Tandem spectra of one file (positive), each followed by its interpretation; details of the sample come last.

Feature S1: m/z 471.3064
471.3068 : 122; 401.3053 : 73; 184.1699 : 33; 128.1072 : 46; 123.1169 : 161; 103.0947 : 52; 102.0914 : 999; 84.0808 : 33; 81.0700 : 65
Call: C24H43N2O7+; most likely C24H42N2O7 as [M+H]+. No structure assigned. It comes off at 3.8 min.
Peak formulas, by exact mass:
- 471.3068 C24H43N2O7+ (precursor)
- 128.1072 C7H14NO+
- 123.1169 C9H15+
- 102.0914 C5H12NO+
- 81.0700 C6H9+

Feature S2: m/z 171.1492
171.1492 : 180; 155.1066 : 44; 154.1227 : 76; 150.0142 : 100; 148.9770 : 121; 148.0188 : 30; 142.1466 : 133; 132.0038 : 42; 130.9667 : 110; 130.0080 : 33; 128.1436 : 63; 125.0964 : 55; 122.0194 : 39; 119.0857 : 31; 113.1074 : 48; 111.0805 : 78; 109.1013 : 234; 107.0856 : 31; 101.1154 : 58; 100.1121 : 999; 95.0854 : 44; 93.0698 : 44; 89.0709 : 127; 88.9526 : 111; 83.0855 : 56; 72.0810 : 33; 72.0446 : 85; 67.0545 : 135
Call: C9H19N2O+; most likely C9H18N2O as [M+H]+. No structure assigned. It comes off at 3.8 min.
Peak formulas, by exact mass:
- 171.1492 C9H19N2O+ (precursor)
- 154.1227 C9H16NO+
- 128.1436 C8H18N+
- 125.0964 C8H13O+
- 113.1074 C6H13N2+
- 111.0805 C7H11O+
- 109.1013 C8H13+
- 100.1121 C6H14N+
- 95.0854 C7H11+
- 93.0698 C7H9+
- 89.0709 C3H9N2O+
- 83.0855 C6H11+
- 72.0446 C3H6NO+
- 67.0545 C5H7+

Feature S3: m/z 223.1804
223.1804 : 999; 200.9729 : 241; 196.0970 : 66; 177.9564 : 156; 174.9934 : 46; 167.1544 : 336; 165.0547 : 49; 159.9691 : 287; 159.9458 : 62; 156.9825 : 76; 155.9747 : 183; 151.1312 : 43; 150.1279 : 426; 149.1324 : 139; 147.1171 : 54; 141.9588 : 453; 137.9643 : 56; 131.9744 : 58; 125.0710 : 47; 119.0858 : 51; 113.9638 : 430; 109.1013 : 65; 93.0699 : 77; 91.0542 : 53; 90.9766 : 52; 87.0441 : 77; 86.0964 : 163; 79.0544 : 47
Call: C13H23N2O+; most likely C13H22N2O as [M+H]+. No structure assigned. It comes off at 3.8 min.

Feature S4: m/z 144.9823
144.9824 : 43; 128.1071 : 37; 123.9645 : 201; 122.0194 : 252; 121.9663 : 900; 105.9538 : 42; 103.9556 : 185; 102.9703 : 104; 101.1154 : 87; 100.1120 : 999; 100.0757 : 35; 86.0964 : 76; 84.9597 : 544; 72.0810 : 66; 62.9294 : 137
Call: Reads as inorganic or metal-containing ion. It comes off at 3.8 min.

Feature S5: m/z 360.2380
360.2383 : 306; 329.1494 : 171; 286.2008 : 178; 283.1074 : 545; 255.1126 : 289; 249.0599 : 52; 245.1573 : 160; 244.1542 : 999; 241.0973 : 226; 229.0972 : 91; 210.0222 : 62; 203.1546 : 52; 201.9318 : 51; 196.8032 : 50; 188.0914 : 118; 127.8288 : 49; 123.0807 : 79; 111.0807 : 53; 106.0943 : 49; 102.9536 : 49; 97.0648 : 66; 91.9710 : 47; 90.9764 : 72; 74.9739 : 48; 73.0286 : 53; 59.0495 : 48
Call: Best ion formula, uncertain: C18H34NO6+. This scan alone may not settle the call. It comes off at 3.9 min.

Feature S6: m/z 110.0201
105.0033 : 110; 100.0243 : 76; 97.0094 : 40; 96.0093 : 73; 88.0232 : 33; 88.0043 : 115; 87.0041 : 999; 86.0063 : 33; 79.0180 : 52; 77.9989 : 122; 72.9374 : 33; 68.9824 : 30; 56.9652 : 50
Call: Likely magnesium adduct ion: MgC2H4N3O+. This scan alone may not settle the call. It comes off at 3.9 min.

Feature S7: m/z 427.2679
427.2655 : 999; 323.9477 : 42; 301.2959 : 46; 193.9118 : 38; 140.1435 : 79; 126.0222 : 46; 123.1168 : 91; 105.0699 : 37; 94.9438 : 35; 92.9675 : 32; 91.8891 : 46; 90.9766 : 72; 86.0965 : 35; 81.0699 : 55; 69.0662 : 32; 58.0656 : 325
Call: By mass alone: 140.1435 C9H18N+, 123.1168 C9H15+, 105.0699 C8H9+, 86.0965 C5H12N+, 81.0699 C6H9+, 58.0656 C3H8N+. Formula: undetermined. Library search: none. It comes off at 3.9 min.

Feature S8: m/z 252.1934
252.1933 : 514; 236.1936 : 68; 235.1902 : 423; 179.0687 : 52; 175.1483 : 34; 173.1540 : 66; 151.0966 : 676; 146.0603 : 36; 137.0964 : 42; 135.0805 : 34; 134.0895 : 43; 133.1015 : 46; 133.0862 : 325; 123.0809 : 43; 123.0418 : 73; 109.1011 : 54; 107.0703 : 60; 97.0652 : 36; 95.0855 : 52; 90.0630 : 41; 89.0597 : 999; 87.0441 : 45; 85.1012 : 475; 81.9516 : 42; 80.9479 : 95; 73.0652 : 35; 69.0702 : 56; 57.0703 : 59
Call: C13H27NNaO2+; most likely C13H27NO2 as [M+Na]+. No structure assigned. Class: Fatty Acyls. This ion alone may not settle the call. It comes off at 3.9 min.
Peak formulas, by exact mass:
- 252.1933 C13H27NNaO2+ (precursor)
- 173.1540 C10H21O2+
- 137.0964 C9H13O+
- 133.1015 C10H13+
- 123.0809 C8H11O+
- 123.0418 C5H8NaO2+
- 109.1011 C8H13+
- 95.0855 C7H11+
- 87.0441 C4H7O2+
- 85.1012 C6H13+
- 69.0702 C5H9+
- 57.0703 C4H9+

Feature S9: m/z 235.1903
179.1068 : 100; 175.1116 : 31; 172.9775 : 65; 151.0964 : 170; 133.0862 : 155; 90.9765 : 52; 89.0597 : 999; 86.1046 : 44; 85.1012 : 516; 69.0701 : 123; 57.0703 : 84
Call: [M+H]+ of C12H26O4; best candidate, uncertain: 2-[2-(2-hexoxyethoxy)ethoxy]ethanol, CCCCCCOCCOCCOCCO. Class: Organooxygen compounds. It comes off at 3.9 min.
Ranked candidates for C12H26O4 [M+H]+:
- 2-[2-(2-hexoxyethoxy)ethoxy]ethanol, CCCCCCOCCOCCOCCO: 0.54
- 2-[2-[2-(4-methylpentoxy)ethoxy]ethoxy]ethanol, CC(C)CCCOCCOCCOCCO: 0.11
- CCC(C)CCOCCOCCOCCO (in silico): 0.03
- none of these: 0.32
Peak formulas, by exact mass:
- 151.0964 C6H15O4+
- 133.0862 C6H13O3+
- 89.0597 C4H9O2+
- 85.1012 C6H13+
- 69.0701 C5H9+
- 57.0703 C4H9+

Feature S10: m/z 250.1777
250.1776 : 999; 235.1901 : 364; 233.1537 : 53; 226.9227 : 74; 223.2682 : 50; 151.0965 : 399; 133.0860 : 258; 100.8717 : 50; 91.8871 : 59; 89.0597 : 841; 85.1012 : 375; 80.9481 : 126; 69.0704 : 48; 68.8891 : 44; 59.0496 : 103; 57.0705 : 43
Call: C13H25NNaO2+; most likely C13H25NO2 as [M+Na]+. No structure assigned. This ion alone may not settle the call. It comes off at 4.0 min.
Peak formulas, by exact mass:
- 250.1776 C13H25NNaO2+ (precursor)
- 85.1012 C6H13+
- 69.0704 C5H9+
- 59.0496 C3H7O+
- 57.0705 C4H9+

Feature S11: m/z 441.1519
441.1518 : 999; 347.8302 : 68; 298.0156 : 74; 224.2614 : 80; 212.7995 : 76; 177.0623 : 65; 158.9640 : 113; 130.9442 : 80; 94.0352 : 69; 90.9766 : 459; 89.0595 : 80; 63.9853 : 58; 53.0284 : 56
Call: Best ion formula, uncertain: C22H26NaO8+. This scan alone may not settle the call. It comes off at 4.0 min.

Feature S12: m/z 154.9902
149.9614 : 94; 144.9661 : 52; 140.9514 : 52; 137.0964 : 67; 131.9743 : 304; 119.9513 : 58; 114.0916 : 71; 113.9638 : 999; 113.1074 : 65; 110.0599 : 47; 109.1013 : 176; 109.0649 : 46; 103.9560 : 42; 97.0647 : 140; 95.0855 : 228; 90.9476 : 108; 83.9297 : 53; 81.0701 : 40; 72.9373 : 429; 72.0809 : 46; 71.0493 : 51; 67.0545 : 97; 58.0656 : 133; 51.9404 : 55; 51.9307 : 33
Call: Likely iron adduct ion: FeC4H7N2O+. It comes off at 4.0 min.

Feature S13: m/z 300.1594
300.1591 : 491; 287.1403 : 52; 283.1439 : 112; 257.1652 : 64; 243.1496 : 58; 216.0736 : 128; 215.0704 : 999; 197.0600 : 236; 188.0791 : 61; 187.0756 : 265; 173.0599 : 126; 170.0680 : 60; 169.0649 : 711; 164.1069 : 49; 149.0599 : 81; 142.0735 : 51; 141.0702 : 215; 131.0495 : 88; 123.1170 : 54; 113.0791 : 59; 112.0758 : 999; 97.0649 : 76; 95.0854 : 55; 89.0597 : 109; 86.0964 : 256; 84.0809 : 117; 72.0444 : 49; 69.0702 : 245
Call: [M+H]+ of C18H21NO3; best candidate, uncertain: O=C(C=CC=CC=Cc1ccc(O)c(O)c1)N1CCCCC1. It comes off at 4.0 min.
Ranked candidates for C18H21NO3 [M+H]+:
- O=C(C=CC=CC=Cc1ccc(O)c(O)c1)N1CCCCC1: 0.55
- none of these: 0.45
Peak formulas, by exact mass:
- 300.1591 C18H22NO3+ (precursor)
- 215.0704 C13H11O3+
- 197.0600 C13H9O2+
- 187.0756 C12H11O2+
- 173.0599 C11H9O2+
- 169.0649 C12H9O+
- 164.1069 C10H14NO+
- 149.0599 C9H9O2+
- 141.0702 C11H9+
- 131.0495 C9H7O+
- 123.1170 C9H15+
- 112.0758 C6H10NO+
- 97.0649 C6H9O+
- 95.0854 C7H11+
- 86.0964 C5H12N+
- 84.0809 C5H10N+
- 72.0444 C3H6NO+
- 69.0702 C5H9+

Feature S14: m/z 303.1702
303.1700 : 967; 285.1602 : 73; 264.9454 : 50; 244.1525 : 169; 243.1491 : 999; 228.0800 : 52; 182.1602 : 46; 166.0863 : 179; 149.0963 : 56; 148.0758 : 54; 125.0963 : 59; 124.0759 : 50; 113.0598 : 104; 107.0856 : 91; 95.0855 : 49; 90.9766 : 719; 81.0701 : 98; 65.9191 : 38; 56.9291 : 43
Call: C17H23N2O3+; most likely C17H22N2O3 as [M+H]+. No structure assigned. It comes off at 4.0 min.
Ranked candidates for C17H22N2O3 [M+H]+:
- CCC1=C(C)C(=O)NC1=Cc1[nH]c(C)c(CCC(=O)O)c1C: 0.28
- none of these: 0.72
Peak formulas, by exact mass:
- 303.1700 C17H23N2O3+ (precursor)
- 285.1602 C17H21N2O2+
- 243.1491 C15H19N2O+
- 166.0863 C9H12NO2+
- 149.0963 C10H13O+
- 148.0758 C9H10NO+
- 125.0963 C8H13O+
- 124.0759 C7H10NO+
- 113.0598 C6H9O2+
- 107.0856 C8H11+
- 95.0855 C7H11+
- 81.0701 C6H9+

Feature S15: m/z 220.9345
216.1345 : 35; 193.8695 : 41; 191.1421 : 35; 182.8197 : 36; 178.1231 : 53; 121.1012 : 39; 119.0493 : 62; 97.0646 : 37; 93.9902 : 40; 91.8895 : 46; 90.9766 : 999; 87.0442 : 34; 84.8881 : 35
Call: Reads as inorganic or metal-containing ion. It comes off at 4.0 min.

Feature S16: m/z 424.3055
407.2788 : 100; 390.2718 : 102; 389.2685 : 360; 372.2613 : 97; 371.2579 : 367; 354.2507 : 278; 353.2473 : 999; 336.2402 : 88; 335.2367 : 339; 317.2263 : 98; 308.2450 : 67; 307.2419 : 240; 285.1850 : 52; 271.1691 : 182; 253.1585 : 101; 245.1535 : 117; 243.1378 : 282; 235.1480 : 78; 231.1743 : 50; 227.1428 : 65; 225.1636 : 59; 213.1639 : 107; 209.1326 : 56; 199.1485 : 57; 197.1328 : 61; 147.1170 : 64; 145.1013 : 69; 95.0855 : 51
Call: [M+NH4]+ of C24H38O5, probably 3-alpha-7-beta-12-keto, CC(CCC(=O)O)C1CCC2C3C(O)CC4CC(O)CCC4(C)C3CC(=O)C12C. Class: Steroids and steroid derivatives. It comes off at 4.0 min.
Ranked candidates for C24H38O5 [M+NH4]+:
- 3-alpha-7-beta-12-keto, CC(CCC(=O)O)C1CCC2C3C(O)CC4CC(O)CCC4(C)C3CC(=O)C12C: 0.81
- none of these: 0.19
Peak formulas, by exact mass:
- 407.2788 C24H39O5+
- 389.2685 C24H37O4+
- 371.2579 C24H35O3+
- 353.2473 C24H33O2+
- 335.2367 C24H31O+
- 307.2419 C23H31+
- 231.1743 C16H23O+
- 227.1428 C16H19O+
- 225.1636 C17H21+
- 213.1639 C16H21+
- 209.1326 C16H17+
- 199.1485 C15H19+
- 197.1328 C15H17+
- 147.1170 C11H15+
- 145.1013 C11H13+
- 95.0855 C7H11+

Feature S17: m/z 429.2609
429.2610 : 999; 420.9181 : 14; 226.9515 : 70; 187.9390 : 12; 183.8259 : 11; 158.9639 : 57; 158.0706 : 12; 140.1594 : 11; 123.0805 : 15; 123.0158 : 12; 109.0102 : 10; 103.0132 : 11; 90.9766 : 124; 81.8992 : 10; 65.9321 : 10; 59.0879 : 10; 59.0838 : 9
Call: Best ion formula, uncertain: C24H38NaO5+. This scan alone may not settle the call. It comes off at 4.0 min.

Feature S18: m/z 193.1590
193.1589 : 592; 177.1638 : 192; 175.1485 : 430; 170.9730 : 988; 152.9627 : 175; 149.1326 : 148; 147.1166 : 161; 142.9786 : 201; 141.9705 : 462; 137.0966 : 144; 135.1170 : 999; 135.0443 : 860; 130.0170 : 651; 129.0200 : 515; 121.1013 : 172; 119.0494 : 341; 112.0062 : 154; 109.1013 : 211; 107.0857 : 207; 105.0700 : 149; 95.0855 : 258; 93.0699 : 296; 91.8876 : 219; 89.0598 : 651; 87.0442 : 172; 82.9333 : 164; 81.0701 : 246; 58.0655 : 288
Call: Best ion formula, uncertain: C13H21O+. Some main peaks are unassigned, so the spectrum may be mixed. It comes off at 4.1 min.

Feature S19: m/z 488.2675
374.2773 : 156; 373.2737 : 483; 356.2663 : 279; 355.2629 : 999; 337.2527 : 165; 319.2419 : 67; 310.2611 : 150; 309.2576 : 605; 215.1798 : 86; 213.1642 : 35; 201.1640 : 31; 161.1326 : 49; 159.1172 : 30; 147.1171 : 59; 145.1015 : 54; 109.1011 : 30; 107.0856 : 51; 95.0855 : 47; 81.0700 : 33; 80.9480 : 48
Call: C24H42NO7S+; most likely C24H38O7S as [M+NH4]+. No structure assigned. It comes off at 4.1 min.

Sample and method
Sample origin: Homo sapiens
MS platform: Q Exactive
Method: positive mode, Q Exactive
Clinical group: schizophrenia
Material: stool
Title: Schizophrenia and aging study
